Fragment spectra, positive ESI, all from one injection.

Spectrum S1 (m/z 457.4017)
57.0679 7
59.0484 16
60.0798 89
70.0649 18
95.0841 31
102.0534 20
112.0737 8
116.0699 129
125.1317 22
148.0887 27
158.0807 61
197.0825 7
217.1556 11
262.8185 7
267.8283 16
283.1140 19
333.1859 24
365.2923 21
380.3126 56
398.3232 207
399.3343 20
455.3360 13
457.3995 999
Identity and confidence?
Ion formula probably C26H53N2O4+. A better scan would help confirm this. RT = 424 s.
Fragment ions: 457.3995 precursor | 398.3232 C23H44NO4+ | 380.3126 C23H42NO3+ | 158.0807 C7H12NO3+ | 125.1317 C9H17+ | 116.0699 C5H10NO2+ | 102.0534 C4H8NO2+ | 95.0841 C7H11+ | 70.0649 C4H8N+ | 60.0798 C3H10N+ | 59.0484 C3H7O+

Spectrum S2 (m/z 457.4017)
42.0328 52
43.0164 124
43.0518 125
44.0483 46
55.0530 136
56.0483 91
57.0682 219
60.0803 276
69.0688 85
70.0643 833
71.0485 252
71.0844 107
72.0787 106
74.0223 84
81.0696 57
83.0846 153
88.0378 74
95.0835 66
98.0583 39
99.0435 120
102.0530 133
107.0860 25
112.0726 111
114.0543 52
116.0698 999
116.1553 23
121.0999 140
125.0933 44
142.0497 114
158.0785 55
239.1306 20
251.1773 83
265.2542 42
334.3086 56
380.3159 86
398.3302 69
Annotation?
Ion formula probably C26H53N2O4+. RT = 425 s.
Fragment ions: 251.1773 C19H23+ | 142.0497 C6H8NO3+ | 121.0999 C9H13+ | 116.0698 C5H10NO2+ | 114.0543 C5H8NO2+ | 99.0435 C5H7O2+ | 88.0378 C3H6NO2+ | 83.0846 C6H11+ | 81.0696 C6H9+ | 74.0223 C2H4NO2+ | 71.0844 C5H11+ | 71.0485 C4H7O+ | 70.0643 C4H8N+ | 69.0688 C5H9+ | 60.0803 C3H10N+ | 56.0483 C3H6N+ | 55.0530 C4H7+ | 44.0483 C2H6N+ | 42.0328 C2H4N+

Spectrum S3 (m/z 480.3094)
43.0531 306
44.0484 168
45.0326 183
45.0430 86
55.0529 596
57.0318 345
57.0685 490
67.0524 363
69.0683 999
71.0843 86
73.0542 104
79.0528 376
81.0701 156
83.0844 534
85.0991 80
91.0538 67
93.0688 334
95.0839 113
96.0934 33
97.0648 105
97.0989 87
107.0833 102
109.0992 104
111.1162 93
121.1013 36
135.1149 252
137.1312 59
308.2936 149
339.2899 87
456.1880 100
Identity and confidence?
Ion formula probably C23H47NO7P+. A better scan would help confirm this. RT = 427 s.
Fragment ions: 308.2936 C20H38NO+ | 137.1312 C10H17+ | 111.1162 C8H15+ | 97.0648 C6H9O+ | 93.0688 C7H9+ | 91.0538 C7H7+ | 83.0844 C6H11+ | 81.0701 C6H9+ | 79.0528 C6H7+ | 71.0843 C5H11+ | 55.0529 C4H7+ | 45.0326 C2H5O+ | 44.0484 C2H6N+ | 43.0531 C3H7+

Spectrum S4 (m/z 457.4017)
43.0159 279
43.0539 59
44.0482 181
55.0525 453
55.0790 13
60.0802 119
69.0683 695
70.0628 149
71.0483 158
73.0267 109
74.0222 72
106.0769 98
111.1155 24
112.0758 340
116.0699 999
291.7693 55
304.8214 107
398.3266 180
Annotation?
Composition C26H53N2O4+; not identified further. A better scan would help confirm this. RT = 427 s

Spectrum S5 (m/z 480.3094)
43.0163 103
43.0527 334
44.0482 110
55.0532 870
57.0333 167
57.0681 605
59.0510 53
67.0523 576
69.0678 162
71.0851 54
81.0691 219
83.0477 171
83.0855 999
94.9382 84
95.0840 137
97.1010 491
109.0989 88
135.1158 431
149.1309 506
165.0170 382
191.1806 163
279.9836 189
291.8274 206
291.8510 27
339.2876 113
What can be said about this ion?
Probably LPE 18:1, C23H46NO7P, as [M+H]+. RT = 428 s.
Fragment ions: 339.2876 C21H39O3+ | 165.0170 C8H5O4+ | 149.1309 C11H17+ | 135.1158 C10H15+ | 97.1010 C7H13+ | 95.0840 C7H11+ | 83.0855 C6H11+ | 83.0477 C5H7O+ | 81.0691 C6H9+ | 71.0851 C5H11+ | 57.0333 C3H5O+ | 55.0532 C4H7+ | 44.0482 C2H6N+

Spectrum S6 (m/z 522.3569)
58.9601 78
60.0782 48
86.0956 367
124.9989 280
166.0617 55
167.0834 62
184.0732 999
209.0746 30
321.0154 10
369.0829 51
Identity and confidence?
Composition C26H53NO7P+; not identified further. A better scan would help confirm this. RT = 429 s.
Fragment ions: 184.0732 C5H15NO4P+ | 166.0617 C5H13NO3P+ | 124.9989 C2H6O4P+ | 86.0956 C5H12N+

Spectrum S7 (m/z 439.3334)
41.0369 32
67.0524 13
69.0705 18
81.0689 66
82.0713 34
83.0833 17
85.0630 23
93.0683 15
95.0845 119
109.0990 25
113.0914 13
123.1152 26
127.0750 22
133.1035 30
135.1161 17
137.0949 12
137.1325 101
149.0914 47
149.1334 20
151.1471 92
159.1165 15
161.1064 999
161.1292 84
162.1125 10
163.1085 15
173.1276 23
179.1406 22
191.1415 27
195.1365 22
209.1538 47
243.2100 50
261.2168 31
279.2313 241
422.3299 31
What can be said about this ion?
C28H43N2O2+; most likely C28H42N2O2 as [M+H]+. No structure assigned. RT = 432 s.
Fragment ions: 279.2313 C18H31O2+ | 243.2100 C18H27+ | 161.1064 C10H13N2+ | 151.1471 C11H19+ | 137.1325 C10H17+ | 95.0845 C7H11+ | 81.0689 C6H9+

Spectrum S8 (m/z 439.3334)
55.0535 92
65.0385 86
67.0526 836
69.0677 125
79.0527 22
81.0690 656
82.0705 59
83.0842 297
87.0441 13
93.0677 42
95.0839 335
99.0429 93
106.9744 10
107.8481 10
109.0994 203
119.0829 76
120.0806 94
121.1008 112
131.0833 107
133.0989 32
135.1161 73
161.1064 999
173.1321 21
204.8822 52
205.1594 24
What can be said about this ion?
Ion formula probably C28H43N2O2+. RT = 432 s.
Fragment ions: 161.1064 C10H13N2+ | 135.1161 C10H15+ | 121.1008 C9H13+ | 120.0806 C8H10N+ | 99.0429 C5H7O2+ | 83.0842 C6H11+ | 81.0690 C6H9+ | 65.0385 C5H5+ | 55.0535 C4H7+

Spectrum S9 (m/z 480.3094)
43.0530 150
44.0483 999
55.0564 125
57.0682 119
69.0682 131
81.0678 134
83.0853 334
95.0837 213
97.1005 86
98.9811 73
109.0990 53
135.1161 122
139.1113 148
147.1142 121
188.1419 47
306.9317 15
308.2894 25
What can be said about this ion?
C23H47NO7P+; most likely C23H46NO7P as [M+H]+. No structure assigned. A better scan would help confirm this. RT = 435 s.
Fragment ions: 188.1419 C13H18N+ | 139.1113 C9H15O+ | 135.1161 C10H15+ | 97.1005 C7H13+ | 83.0853 C6H11+ | 44.0483 C2H6N+ | 43.0530 C3H7+

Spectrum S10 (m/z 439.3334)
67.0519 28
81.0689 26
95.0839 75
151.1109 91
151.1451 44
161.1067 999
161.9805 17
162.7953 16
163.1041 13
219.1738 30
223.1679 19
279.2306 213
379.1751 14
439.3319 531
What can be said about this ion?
C28H43N2O2+; most likely C28H42N2O2 as [M+H]+. No structure assigned. RT = 435 s.
Fragment ions: 439.3319 precursor | 279.2306 C18H31O2+ | 161.1067 C10H13N2+ | 151.1109 C10H15O+

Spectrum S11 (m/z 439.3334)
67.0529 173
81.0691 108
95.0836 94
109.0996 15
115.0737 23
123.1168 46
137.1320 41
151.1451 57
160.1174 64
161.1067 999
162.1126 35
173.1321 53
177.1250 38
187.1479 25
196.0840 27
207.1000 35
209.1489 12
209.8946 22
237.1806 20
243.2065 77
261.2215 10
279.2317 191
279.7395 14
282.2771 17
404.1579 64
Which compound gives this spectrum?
Ion formula probably C28H43N2O2+. RT = 435 s.
Fragment ions: 243.2065 C13H27N2O2+ | 173.1321 C13H17+ | 161.1067 C10H13N2+ | 137.1320 C10H17+ | 123.1168 C9H15+ | 81.0691 C6H9+ | 67.0529 C5H7+

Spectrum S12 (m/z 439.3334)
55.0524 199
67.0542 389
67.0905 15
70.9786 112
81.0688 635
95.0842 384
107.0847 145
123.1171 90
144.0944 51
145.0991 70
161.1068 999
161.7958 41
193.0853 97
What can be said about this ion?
Ion formula probably C28H43N2O2+. RT = 435 s.
Fragment ions: 161.1068 C10H13N2+ | 107.0847 C8H11+ | 95.0842 C7H11+ | 81.0688 C6H9+ | 67.0542 C5H7+

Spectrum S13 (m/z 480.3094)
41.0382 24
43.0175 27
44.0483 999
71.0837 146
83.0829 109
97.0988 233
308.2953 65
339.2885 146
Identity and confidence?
Probably LPE 18:1, C23H46NO7P, as [M+H]+. RT = 436 s.
Fragment ions: 339.2885 C21H39O3+ | 44.0483 C2H6N+

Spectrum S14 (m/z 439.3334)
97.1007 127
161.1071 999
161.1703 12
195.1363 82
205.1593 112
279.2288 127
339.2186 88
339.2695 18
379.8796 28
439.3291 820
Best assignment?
Composition C28H43N2O2+; not identified further. A better scan would help confirm this. RT = 437 s.
Fragment ions: 439.3291 precursor | 279.2288 C18H31O2+ | 195.1363 C12H19O2+ | 161.1071 C10H13N2+ | 97.1007 C7H13+

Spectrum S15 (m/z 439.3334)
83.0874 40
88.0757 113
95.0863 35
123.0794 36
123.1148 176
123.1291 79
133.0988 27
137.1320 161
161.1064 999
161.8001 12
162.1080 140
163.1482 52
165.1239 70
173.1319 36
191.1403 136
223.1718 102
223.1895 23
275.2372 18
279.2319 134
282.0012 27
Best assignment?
C28H43N2O2+; most likely C28H42N2O2 as [M+H]+. No structure assigned. A better scan would help confirm this. RT = 437 s.
Fragment ions: 161.1064 C10H13N2+ | 137.1320 C10H17+ | 88.0757 C4H10NO+

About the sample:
Species: Aspergillus christenseniae
Instrument: 6545 Q-TOF LC/MS
Strain: IBT 22043
Setting: agar plate screening
Medium: malt extract autolysate agar
Dataset: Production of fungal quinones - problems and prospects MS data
